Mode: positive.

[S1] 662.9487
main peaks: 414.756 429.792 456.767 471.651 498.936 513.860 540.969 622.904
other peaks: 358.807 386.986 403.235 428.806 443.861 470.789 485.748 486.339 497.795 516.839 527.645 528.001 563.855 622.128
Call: Likely inorganic or metal-containing ion. Retention time: 48.3 min.

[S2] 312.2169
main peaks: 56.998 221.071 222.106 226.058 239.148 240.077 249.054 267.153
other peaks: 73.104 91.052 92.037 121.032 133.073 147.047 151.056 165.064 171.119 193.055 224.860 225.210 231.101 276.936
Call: Best ion formula, uncertain: C17H30NO4+. Some main peaks are unassigned, so the spectrum may be mixed. Retention time: 48.3 min.

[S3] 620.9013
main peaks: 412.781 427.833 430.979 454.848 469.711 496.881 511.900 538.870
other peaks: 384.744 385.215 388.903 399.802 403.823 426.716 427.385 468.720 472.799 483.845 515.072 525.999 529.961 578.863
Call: Likely inorganic or metal-containing ion. Retention time: 48.3 min.

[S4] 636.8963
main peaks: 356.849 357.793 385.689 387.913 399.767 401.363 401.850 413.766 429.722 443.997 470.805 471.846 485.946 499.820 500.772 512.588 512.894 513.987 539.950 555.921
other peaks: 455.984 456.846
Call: Likely inorganic or metal-containing ion. Retention time: 48.3 min.

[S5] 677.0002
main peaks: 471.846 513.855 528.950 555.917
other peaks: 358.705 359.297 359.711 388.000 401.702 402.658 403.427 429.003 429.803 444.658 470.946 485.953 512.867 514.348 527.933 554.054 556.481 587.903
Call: Likely inorganic or metal-containing ion. Retention time: 48.3 min.

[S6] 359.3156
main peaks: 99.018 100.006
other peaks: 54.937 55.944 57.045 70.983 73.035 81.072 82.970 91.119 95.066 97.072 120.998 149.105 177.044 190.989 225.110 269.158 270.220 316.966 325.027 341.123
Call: No formula scored well. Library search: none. Retention time: 48.3 min.

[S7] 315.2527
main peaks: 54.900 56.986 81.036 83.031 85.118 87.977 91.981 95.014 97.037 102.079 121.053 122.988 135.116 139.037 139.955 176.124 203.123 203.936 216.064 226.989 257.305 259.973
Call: Best ion formula, uncertain: C18H35O4+. A better scan would help confirm this. Some main peaks are unassigned, so the spectrum may be mixed. Retention time: 48.3 min.

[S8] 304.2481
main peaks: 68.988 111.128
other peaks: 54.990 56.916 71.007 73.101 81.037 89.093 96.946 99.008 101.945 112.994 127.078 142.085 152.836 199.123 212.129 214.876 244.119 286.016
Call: Best ion formula, uncertain: C16H34NO4+. A better scan would help confirm this. Some main peaks are unassigned, so the spectrum may be mixed. Retention time: 48.3 min.

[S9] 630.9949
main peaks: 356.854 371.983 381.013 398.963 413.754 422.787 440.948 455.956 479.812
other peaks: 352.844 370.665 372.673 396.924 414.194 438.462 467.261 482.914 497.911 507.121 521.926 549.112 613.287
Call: Likely inorganic or metal-containing ion. Retention time: 48.3 min.

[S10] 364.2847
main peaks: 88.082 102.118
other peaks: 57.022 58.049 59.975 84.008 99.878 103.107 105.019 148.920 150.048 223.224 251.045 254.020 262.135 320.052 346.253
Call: Best ion formula, uncertain: C22H38NO3+. Some main peaks are unassigned, so the spectrum may be mixed. Retention time: 48.3 min.

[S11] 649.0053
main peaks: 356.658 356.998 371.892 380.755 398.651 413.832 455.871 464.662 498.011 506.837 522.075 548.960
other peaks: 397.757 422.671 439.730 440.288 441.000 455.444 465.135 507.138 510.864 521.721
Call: Likely inorganic or metal-containing ion. Retention time: 48.3 min.

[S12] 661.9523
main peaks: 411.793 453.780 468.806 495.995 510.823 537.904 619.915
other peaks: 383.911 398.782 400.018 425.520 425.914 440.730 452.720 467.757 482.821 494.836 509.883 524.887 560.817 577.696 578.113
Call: Likely inorganic or metal-containing ion. Retention time: 48.3 min.

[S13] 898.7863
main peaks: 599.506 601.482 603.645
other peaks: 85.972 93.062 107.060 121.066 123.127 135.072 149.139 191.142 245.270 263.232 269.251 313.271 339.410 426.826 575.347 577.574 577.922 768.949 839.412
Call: Best ion formula, uncertain: C57H104NO6+. Retention time: 48.3 min.

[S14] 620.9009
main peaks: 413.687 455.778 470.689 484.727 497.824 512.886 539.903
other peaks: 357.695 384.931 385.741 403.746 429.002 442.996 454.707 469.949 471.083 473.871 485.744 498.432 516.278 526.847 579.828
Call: Likely inorganic or metal-containing ion. Retention time: 48.3 min.

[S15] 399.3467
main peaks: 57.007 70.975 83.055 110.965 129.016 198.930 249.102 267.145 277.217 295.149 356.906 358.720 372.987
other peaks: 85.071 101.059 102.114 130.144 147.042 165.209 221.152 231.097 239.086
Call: Best ion formula, uncertain: C24H47O4+. Some main peaks are unassigned, so the spectrum may be mixed. Retention time: 48.3 min.

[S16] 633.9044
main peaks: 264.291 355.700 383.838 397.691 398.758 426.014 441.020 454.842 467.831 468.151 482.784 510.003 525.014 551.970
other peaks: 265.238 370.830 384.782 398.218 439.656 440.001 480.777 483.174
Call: Likely inorganic or metal-containing ion. Retention time: 48.3 min.

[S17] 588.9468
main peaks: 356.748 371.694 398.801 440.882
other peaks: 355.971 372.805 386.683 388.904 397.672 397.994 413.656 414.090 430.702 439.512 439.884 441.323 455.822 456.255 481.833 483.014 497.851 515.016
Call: Likely inorganic or metal-containing ion. Retention time: 48.3 min.

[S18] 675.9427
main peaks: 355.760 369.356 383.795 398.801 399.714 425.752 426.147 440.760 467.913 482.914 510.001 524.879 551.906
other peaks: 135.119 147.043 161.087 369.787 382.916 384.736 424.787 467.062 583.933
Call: Likely inorganic or metal-containing ion. Retention time: 48.4 min.

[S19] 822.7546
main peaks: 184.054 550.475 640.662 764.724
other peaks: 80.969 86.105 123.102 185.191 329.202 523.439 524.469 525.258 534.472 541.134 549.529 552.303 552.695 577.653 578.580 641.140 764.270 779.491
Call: Best ion formula, uncertain: C51H100NO6+. Some main peaks are unassigned, so the spectrum may be mixed. Retention time: 48.4 min.

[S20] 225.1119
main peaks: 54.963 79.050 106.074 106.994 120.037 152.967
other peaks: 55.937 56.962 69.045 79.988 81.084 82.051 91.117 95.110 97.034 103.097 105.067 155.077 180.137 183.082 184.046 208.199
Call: Composition C12H17O4+; not identified further. A better scan would help confirm this. Some main peaks are unassigned, so the spectrum may be mixed. Retention time: 48.4 min.

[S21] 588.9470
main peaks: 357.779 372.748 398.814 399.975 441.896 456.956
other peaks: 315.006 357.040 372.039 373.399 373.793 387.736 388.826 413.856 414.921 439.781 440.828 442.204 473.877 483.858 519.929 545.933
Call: Likely inorganic or metal-containing ion. Retention time: 48.4 min.

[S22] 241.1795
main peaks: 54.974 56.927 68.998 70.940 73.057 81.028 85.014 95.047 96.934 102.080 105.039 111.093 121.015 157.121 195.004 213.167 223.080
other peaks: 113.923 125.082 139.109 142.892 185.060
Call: No formula scored well. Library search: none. Retention time: 48.4 min.

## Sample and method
Sample origin: Homo sapiens
MS platform: Orbitrap Eclipse
Method: MS/MS in quadrupole linear ion trap
Material: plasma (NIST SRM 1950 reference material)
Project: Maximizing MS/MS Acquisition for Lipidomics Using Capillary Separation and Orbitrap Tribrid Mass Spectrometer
